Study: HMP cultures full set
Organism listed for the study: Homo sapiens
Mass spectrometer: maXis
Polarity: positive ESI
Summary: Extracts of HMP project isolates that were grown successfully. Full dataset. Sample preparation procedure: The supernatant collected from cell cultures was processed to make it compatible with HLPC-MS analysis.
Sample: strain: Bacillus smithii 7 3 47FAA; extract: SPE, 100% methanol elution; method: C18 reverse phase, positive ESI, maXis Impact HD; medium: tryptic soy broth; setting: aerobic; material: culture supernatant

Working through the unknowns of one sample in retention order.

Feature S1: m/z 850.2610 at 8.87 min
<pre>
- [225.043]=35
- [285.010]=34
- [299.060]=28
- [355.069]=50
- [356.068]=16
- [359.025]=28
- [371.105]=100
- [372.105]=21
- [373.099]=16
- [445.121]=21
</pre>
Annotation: Reads as siloxane background ion.

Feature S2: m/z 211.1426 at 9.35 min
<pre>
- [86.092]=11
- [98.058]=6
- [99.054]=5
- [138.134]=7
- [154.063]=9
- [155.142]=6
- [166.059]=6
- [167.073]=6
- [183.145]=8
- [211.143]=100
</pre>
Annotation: Composition C11H19N2O2+; not identified further. This scan alone may not settle the call.

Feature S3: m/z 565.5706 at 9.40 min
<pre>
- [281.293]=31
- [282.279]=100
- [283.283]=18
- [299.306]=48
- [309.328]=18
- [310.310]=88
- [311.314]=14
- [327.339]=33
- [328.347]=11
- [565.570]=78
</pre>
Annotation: Likely N-[2-(hexadecanoylamino)ethyl]octadecanamide, CCCCCCCCCCCCCCCCCC(=O)NCCNC(=O)CCCCCCCCCCCCCCC or a close isomer (C36H72N2O2, [M+H]+).
Ranked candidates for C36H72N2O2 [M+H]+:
- 0.72 N-[2-(hexadecanoylamino)ethyl]octadecanamide, CCCCCCCCCCCCCCCCCC(=O)NCCNC(=O)CCCCCCCCCCCCCCC
- 0.28 something else
Assigned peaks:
- 565.570: C36H73N2O2+ precursor
- 327.339: C20H43N2O+
- 310.310: C20H40NO+
- 309.328: C20H41N2+
- 299.306: C18H39N2O+
- 282.279: C18H36NO+
- 281.293: C18H37N2+

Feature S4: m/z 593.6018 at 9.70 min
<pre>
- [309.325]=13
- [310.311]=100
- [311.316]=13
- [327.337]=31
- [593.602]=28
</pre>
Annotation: Likely CCCCCCCCCCCCCCCCCC(=O)NCCNC(=O)CCCCCCCCCCCCCCCCC or a close isomer (C38H76N2O2, [M+H]+). Class: Fatty Acyls.
Ranked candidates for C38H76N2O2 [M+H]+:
- 0.74 CCCCCCCCCCCCCCCCCC(=O)NCCNC(=O)CCCCCCCCCCCCCCCCC
- 0.26 something else
Assigned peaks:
- 593.602: C38H77N2O2+ precursor
- 327.337: C20H43N2O+
- 310.311: C20H40NO+
- 309.325: C20H41N2+

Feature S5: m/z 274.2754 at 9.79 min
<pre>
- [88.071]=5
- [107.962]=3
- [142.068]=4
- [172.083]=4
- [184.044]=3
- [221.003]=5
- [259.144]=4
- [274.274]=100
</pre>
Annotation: Best ion formula, uncertain: C16H36NO2+. This scan alone may not settle the call.

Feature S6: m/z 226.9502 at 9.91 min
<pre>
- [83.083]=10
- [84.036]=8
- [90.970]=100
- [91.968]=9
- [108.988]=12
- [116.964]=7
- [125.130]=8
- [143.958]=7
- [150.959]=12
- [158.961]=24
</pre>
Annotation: Best ion formula, uncertain: C5H7O4S3+. Some main peaks are unassigned, so the spectrum may be mixed.

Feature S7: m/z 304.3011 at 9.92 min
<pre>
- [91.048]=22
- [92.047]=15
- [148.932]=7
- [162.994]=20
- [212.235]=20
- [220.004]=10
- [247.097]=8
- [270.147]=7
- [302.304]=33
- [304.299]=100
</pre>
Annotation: Composition C21H38N+; not identified further. This scan alone may not settle the call.

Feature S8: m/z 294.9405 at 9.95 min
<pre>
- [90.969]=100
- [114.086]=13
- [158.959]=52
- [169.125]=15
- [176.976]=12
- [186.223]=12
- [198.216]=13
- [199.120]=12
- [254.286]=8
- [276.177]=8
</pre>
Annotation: Reads as inorganic or metal-containing ion. This scan alone may not settle the call.

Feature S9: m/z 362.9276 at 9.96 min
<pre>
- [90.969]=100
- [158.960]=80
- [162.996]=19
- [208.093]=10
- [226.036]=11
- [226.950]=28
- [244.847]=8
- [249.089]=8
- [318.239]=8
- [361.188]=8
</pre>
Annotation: Reads as inorganic or metal-containing ion. This scan alone may not settle the call.

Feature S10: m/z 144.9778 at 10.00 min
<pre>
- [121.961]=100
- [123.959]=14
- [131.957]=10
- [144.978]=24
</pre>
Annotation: Reads as inorganic or metal-containing ion. This scan alone may not settle the call.

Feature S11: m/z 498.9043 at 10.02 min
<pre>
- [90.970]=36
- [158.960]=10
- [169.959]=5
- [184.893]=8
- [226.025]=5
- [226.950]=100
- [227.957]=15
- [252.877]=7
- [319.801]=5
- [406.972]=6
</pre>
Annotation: Reads as inorganic or metal-containing ion.
